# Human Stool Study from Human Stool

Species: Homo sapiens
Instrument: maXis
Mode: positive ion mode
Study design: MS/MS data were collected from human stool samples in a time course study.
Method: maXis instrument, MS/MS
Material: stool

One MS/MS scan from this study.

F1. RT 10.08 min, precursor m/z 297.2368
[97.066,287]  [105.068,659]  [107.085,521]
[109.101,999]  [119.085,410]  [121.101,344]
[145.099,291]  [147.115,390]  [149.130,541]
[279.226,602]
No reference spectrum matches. Formula: undetermined. Mass differences fit H2O to 279.226.
